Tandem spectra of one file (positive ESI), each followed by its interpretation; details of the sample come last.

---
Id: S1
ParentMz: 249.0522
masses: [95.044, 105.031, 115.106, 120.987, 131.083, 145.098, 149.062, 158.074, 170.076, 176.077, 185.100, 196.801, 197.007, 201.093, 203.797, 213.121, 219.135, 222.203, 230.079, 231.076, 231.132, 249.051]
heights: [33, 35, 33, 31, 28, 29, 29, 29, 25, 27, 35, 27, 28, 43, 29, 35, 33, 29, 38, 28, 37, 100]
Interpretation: Tentative composition C11H14KO4+. This ion alone may not settle the call. Much of the strong signal is not assigned to this ion. RT = 3.3 min

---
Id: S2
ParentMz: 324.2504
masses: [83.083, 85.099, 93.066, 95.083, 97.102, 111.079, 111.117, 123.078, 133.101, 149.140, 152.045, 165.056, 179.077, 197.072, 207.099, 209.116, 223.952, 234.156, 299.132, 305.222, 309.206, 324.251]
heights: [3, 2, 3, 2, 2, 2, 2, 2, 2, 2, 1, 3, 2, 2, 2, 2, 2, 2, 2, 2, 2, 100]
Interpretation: Tentative composition C17H35NNaO3+. This ion alone may not settle the call. RT = 5.7 min

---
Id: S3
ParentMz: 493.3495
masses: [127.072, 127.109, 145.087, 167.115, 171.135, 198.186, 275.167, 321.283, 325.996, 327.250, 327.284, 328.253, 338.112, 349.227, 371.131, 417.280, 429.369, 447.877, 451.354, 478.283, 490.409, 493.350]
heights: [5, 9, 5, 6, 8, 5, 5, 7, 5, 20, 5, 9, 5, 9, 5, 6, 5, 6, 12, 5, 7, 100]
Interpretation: Tentative composition C27H50NaO6+. This scan alone may not settle the call. RT = 9.0 min

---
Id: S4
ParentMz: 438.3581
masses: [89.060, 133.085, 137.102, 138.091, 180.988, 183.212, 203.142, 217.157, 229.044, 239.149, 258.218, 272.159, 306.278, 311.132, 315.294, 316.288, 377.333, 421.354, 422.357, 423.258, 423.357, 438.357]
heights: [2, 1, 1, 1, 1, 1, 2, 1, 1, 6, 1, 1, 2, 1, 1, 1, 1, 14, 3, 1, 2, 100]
label: [null, null, null, "C8H12NO+", null, null, "C14H19O+", "C15H21O+", null, "C13H21NO3+•", null, null, "C20H36NO+", null, null, null, null, "C26H47NO3+•", null, null, null, "precursor"]
Interpretation: Tentative composition C26H48NO4+. (p = 0.69). RT = 7.4 min

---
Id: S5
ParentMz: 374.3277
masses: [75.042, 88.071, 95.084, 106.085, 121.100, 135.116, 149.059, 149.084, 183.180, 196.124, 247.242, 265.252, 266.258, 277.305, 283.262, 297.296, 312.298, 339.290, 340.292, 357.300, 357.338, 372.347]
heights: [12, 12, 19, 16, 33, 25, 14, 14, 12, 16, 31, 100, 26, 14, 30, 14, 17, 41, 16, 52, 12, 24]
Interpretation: A weak lead: MG 18:1, C21H40O4, [M+NH4]+. RT = 7.5 min

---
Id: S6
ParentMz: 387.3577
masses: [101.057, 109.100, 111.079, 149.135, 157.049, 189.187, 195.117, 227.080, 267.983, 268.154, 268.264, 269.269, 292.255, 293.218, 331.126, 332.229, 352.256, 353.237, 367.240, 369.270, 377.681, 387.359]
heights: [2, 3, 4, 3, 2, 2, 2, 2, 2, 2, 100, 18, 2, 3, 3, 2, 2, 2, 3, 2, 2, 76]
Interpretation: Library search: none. Ranked ion formulas (unconfirmed): C22H47N2O3+ (score 0.13, explains 41%). RT = 5.2 min

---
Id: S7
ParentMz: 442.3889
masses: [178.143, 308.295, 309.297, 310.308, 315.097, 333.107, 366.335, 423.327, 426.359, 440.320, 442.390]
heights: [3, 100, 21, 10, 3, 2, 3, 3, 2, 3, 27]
label: [null, "C20H38NO+", null, "C20H40NO+", null, null, null, null, null, null, "precursor"]
Interpretation: Likely formula C26H51NO4 ([M+H]+, ion C26H52NO4+). Class: Fatty Acyls. (p = 0.83). RT = 7.6 min

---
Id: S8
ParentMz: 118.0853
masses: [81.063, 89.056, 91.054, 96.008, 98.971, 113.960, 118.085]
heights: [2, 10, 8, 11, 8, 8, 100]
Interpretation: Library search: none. No confident formula. RT = 1.8 min

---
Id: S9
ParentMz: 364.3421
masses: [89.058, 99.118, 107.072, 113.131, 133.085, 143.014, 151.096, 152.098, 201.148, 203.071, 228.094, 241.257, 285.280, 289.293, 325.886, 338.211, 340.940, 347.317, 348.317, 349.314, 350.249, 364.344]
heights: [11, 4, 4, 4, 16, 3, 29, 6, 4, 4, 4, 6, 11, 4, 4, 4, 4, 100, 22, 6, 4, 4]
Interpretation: Tentative composition C20H46NO4+. This ion alone may not settle the call. RT = 7.5 min

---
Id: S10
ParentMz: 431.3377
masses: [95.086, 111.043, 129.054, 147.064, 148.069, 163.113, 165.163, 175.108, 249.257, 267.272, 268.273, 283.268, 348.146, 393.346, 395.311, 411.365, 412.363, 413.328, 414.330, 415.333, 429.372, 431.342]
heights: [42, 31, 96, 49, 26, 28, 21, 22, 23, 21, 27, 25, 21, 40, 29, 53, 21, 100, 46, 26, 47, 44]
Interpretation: Tentative composition C24H47O6+. RT = 7.8 min

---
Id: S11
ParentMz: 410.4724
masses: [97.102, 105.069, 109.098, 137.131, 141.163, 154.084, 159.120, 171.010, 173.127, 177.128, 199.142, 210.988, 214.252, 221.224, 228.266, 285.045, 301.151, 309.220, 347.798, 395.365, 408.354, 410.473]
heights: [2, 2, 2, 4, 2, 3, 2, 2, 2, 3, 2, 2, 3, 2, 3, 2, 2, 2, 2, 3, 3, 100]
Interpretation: Tentative composition C28H60N+. RT = 8.6 min

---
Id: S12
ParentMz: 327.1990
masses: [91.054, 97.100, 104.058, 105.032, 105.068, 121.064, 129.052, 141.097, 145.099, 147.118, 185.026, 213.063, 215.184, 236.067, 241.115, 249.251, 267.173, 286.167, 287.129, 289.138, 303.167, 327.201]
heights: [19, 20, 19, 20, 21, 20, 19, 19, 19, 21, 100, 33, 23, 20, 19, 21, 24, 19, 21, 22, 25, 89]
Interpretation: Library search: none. No confident formula. Low-mass fragments fit 91.054 C7H7+. Possible markers: 91.054 (benzyl or tropylium). RT = 6.3 min

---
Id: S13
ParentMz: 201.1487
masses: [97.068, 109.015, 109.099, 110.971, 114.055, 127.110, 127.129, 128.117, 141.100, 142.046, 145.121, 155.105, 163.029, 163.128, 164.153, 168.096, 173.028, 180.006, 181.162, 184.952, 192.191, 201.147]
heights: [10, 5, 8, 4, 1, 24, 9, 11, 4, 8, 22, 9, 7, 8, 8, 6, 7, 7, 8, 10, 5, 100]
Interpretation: Ion formula C11H21O3+; adduct and structure open. This scan alone may not settle the call. RT = 7.1 min

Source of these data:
Species: Homo sapiens
Acquired on: maXis
Preparation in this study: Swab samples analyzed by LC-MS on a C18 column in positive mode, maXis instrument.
Material: skin swab, hand
Method: C18 column, positive mode, maXis
Data set: Surferbiome London
